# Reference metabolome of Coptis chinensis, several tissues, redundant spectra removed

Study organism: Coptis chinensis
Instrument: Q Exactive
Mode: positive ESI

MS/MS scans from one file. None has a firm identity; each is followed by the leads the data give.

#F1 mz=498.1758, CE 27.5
ABUNDANT, 20-100%: 320.0912 [C19H14NO4+], 321.0996 [C19H15NO4+•], 336.1228 [C20H18NO4+], 498.1750 [C26H28NO9+ (precursor)]
LESS ABUNDANT, 5-20%: 306.1167
LOW ABUNDANCE, 0-5%: 278.1201, 306.0843, 334.1088, 468.1109, 482.1229, 483.1339
Identity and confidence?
Tentative composition C26H28NO9+.

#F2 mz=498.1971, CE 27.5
ABUNDANT, 20-100%: 121.0650 [C8H9O+], 138.0914 [C8H12NO+]
LOW ABUNDANCE, 0-5%: 93.0703
What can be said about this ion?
Tentative composition C23H32NO11+.

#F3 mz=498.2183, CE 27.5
ABUNDANT, 20-100%: 108.0447 [C6H6NO+], 126.0553 [C6H8NO2+], 127.0394 [C6H7O3+], 138.0553 [C7H8NO2+], 150.0552 [C8H8NO2+], 168.0658 [C8H10NO3+], 174.0762 [C7H12NO4+], 216.0866 [C9H14NO5+], 480.2082 [C20H34NO12+ (loss of H2O)], 498.2184 [C20H36NO13+ (precursor)]
LESS ABUNDANT, 5-20%: 69.0343 [C4H5O+], 81.0342 [C5H5O+], 84.0451 [C4H6NO+], 85.0292 [C4H5O2+], 90.0556 [C3H8NO2+], 97.0290 [C5H5O2+], 102.0555 [C4H8NO2+], 109.0290 [C6H5O2+], 156.0654 [C7H10NO3+], 180.0654 [C9H10NO3+], 198.0761 [C9H12NO4+], 234.0964, 236.0912 [C12H14NO4+], 312.1070, 378.1388 [C15H24NO10+], 414.1722, 462.1948
LOW ABUNDANCE, 0-5%: 252.1236 [C13H18NO4+]
Identity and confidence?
Likely formula C20H35NO13 ([M+H]+, ion C20H36NO13+).

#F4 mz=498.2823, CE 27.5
ABUNDANT, 20-100%: 57.0708 [C4H9+], 71.0862 [C5H11+], 88.0399 [C3H6NO2+], 95.0860 [C7H11+], 98.9847 [H4O4P+], 106.0503 [C3H8NO3+], 155.0103 [C3H8O5P+], 313.2738 [C19H37O3+], 393.2392 [C19H38O6P+]
LESS ABUNDANT, 5-20%: 60.0453 [C2H6NO+], 67.0550 [C5H7+], 81.0706 [C6H9+], 83.0862 [C6H11+], 85.1018 [C6H13+], 97.1017 [C7H13+], 109.1015 [C8H13+], 173.0206 [C3H10O6P+], 295.2457, 326.2691 [C19H36NO3+], 480.2700
LOW ABUNDANCE, 0-5%: 55.0551, 57.0344, 69.0708, 123.1166, 213.0012, 280.2631, 294.2421, 498.2856 [C22H45NO9P+ (precursor)]
Best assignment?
Tentatively the lipid LPS 16:0 (C22H44NO9P, [M+H]+).

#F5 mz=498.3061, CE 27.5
ABUNDANT, 20-100%: 99.0445 [C5H7O2+], 117.0549 [C5H9O3+], 203.0546 [C8H11O6+], 261.2214 [C18H29O+]
LESS ABUNDANT, 5-20%: 55.0551 [C4H7+], 67.0551 [C5H7+], 79.0550 [C6H7+], 81.0707 [C6H9+], 91.0548 [C7H7+], 93.0704 [C7H9+], 95.0861 [C7H11+], 107.0857 [C8H11+], 109.1015 [C8H13+], 119.0855 [C9H11+], 121.1017 [C9H13+], 135.1172 [C10H15+], 149.1324 [C11H17+], 185.0443 [C8H9O5+], 243.2110 [C18H27+], 279.2320 [C18H31O2+], 481.2800 [C26H41O8+ (loss of NH3)]
LOW ABUNDANCE, 0-5%: 69.0707 [C5H9+], 81.0341, 83.0862, 105.0704, 133.1012, 145.1012, 173.1334
Which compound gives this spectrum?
Tentative composition C26H44NO8+.

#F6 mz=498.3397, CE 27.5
ABUNDANT, 20-100%: 70.0659 [C4H8N+], 86.0971 [C5H12N+], 175.1189 [C6H15N4O2+], 183.1493 [C10H19N2O+], 498.3398 [C23H44N7O5+ (precursor)]
LESS ABUNDANT, 5-20%: 58.0661 [C3H8N+], 116.0709 [C5H10NO2+], 129.1024 [C6H13N2O+], 156.1134 [C7H14N3O+], 158.0925 [C6H12N3O2+], 199.1803 [C11H23N2O+], 211.1441 [C11H19N2O2+], 271.1762 [C12H23N4O3+]
LOW ABUNDANCE, 0-5%: 60.0566, 84.0813, 112.0874 [C5H10N3+], 115.0872, 130.0974, 227.1759, 288.2030, 297.1115
What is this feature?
Tentative composition C23H44N7O5+.

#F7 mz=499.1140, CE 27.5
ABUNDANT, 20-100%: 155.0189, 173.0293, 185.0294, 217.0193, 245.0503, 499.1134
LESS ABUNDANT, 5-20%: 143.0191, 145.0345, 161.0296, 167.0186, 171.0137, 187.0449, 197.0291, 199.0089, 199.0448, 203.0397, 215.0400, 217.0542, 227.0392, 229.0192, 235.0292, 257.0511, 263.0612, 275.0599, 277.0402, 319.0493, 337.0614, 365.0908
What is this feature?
Mass differences fit C6H10O5 to 337.0614. Candidate ion formulas, none certain: C22H24N2NaO8S+ (score 0.15, explains 100%).

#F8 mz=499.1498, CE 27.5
ABUNDANT, 20-100%: 348.0865 [C20H14NO5+], 481.1394 [C28H21N2O6+ (loss of H2O)], 499.1496 [C28H23N2O7+ (precursor)]
LESS ABUNDANT, 5-20%: 291.0892 [C18H13NO3+•], 306.0768 [C18H12NO4+], 320.0918 [C19H14NO4+], 366.1125 [C24H16NO3+], 382.1326 [C24H18N2O3+•], 397.1181 [C24H17N2O4+], 423.0997 [C25H15N2O5+ (loss of C3H8O2)], 437.1129 [C26H17N2O5+ (loss of C2H6O2)], 451.0922 [C26H15N2O6+ (loss of C2H8O)], 469.1009
LOW ABUNDANCE, 0-5%: 161.9998, 216.8067, 230.7343, 318.0757 [C19H12NO4+], 336.1238 [C20H18NO4+], 381.1227 [C24H17N2O3+], 407.0998, 410.1280, 420.1118 [C26H16N2O4+•], 421.1161, 426.4941, 435.0986 [C26H15N2O5+ (loss of C2H8O2)], 438.1236, 465.1042, 466.1154 [C27H18N2O6+•]
Annotation?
Tentative composition C28H23N2O7+.

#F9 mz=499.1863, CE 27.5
ABUNDANT, 20-100%: 321.0994 [C19H15NO4+•], 336.1228 [C20H18NO4+]
LESS ABUNDANT, 5-20%: 292.0966 [C18H14NO3+], 320.0915 [C19H14NO4+]
LOW ABUNDANCE, 0-5%: 306.0761, 334.1065
Best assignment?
Likely formula C29H27N2O6 ([M]+, ion C29H27N2O6+).

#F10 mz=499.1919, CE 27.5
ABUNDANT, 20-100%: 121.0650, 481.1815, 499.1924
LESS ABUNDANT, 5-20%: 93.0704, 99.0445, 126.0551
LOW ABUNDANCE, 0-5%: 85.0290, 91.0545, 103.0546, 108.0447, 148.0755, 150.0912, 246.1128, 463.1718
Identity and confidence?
Mass differences fit H2O to 481.1815. Candidate ion formulas, none certain: C22H31N2O11+ (score 0.88, explains 97%). If right, neutral C22H30N2O11, [M+H]+. Under C22H31N2O11+: main product ions: 481.1815 C22H29N2O10+, 126.0551 C6H8NO2+, 121.0650 C8H9O+, 99.0445 C5H7O2+, 93.0704 C7H9+.

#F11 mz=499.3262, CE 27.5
ABUNDANT, 20-100%: 81.0342 [C5H5O+], 99.0446 [C5H7O2+]
LESS ABUNDANT, 5-20%: 53.0396 [C4H5+], 57.0709 [C4H9+], 69.0344 [C4H5O+], 71.0863 [C5H11+], 73.0293 [C3H5O2+], 81.0706 [C6H9+], 85.0291 [C4H5O2+], 85.1019 [C6H13+], 95.0861 [C7H11+], 109.0290 [C6H5O2+], 127.0392 [C6H7O3+], 239.2367 [C16H31O+], 243.0861 [C11H15O6+], 481.3146 [C27H45O7+ (loss of H2O)], 499.3286 [C27H47O8+ (precursor)]
LOW ABUNDANCE, 0-5%: 67.0551, 69.0706, 71.0498, 83.0862, 97.0288 [C5H5O2+], 109.1017, 123.1171, 145.0497 [C6H9O4+], 383.2769
What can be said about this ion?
Tentative composition C27H47O8+.

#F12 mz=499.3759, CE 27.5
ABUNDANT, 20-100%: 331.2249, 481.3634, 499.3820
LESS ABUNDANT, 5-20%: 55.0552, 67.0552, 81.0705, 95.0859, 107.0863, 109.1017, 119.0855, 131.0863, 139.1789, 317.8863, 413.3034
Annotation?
Small ions: 119.0855 C9H11+, 109.1017 C8H13+, 107.0863 C8H11+, 95.0859 C7H11+, 81.0705 C6H9+.

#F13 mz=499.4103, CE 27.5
ABUNDANT, 20-100%: 67.0551 [C5H7+], 69.0707 [C5H9+], 81.0706 [C6H9+], 83.0862 [C6H11+], 95.0860 [C7H11+], 109.1014 [C8H13+], 121.1015 [C9H13+], 184.1332 [C10H18NO2+], 481.3995 [C28H53N2O4+ (loss of H2O)]
LESS ABUNDANT, 5-20%: 55.0552 [C4H7+], 57.0709 [C4H9+], 71.0863 [C5H11+], 93.0704 [C7H9+], 97.1017 [C7H13+], 107.0856 [C8H11+], 119.0858 [C9H11+], 123.1173 [C9H15+], 133.1015 [C10H13+], 135.1166 [C10H15+], 138.1275 [C9H16N+], 139.1117 [C9H15O+], 147.1166 [C11H15+], 149.0962 [C10H13O+], 156.1386 [C9H18NO+], 202.1434 [C10H20NO3+], 280.2629 [C18H34NO+], 298.2738 [C18H36NO2+], 499.4048
Which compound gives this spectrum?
Likely formula C28H54N2O5 ([M+H]+, ion C28H55N2O5+).

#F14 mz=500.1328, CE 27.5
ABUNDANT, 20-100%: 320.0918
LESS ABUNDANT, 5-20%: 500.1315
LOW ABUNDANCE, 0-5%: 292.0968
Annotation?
Candidate ion formulas, none certain: C28H22NO8+ (score 0.22, explains 93%); C20H26N3O10S+ (score 0.10, explains 100%).

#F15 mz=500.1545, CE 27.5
ABUNDANT, 20-100%: 323.0781 [C18H13NO5+•], 338.1016 [C19H16NO5+], 338.1389 [C20H20NO4+], 500.1551 [C25H26NO10+ (precursor)]
LESS ABUNDANT, 5-20%: 323.1151 [C19H17NO4+•]
LOW ABUNDANCE, 0-5%: 193.0495, 322.1074 [C19H16NO4+]
What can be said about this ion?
Likely formula C25H25NO10 ([M+H]+, ion C25H26NO10+).

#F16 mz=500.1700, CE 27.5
ABUNDANT, 20-100%: 320.0917 [C19H14NO4+], 500.1730 [C29H26NO7+ (precursor)]
LESS ABUNDANT, 5-20%: 454.1286 [C27H20NO6+ (loss of C2H6O)]
LOW ABUNDANCE, 0-5%: 292.0949, 319.0827, 334.1077, 467.1396, 468.1438 [C28H22NO6+ (loss of CH4O)], 470.1619, 485.1471
Best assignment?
Likely formula C29H26NO7 ([M]+, ion C29H26NO7+).

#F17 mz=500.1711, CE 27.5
ABUNDANT, 20-100%: 320.0916 [C19H14NO4+], 500.1730 [C29H26NO7+ (precursor)]
LESS ABUNDANT, 5-20%: 319.0840, 323.0797, 334.1068 [C20H16NO4+], 338.1028 [C19H16NO5+]
LOW ABUNDANCE, 0-5%: 292.0962, 308.0547, 336.1222, 466.1244, 482.1593 [C29H24NO6+ (loss of H2O)]
Best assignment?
Likely formula C29H26NO7 ([M]+, ion C29H26NO7+).

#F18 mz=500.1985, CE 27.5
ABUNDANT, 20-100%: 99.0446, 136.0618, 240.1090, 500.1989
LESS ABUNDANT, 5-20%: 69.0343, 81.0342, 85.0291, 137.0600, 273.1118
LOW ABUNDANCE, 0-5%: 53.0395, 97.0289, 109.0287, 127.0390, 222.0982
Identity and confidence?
Small ions: 137.0600 C8H9O2+, 136.0618 C5H6N5+, 99.0446 C5H7O2+, 85.0291 C4H5O2+, 81.0342 C5H5O+. Possible markers: 136.0618 (protonated adenine).

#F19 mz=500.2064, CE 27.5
ABUNDANT, 20-100%: 319.0838 [C19H13NO4+•], 334.1072 [C20H16NO4+], 500.2069 [C30H30NO6+ (precursor)]
LESS ABUNDANT, 5-20%: 290.0807 [C18H12NO3+], 304.0605 [C18H10NO4+], 318.0755 [C19H12NO4+]
LOW ABUNDANCE, 0-5%: 302.0814, 320.0921, 387.1470
Best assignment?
Tentative composition C30H30NO6+.
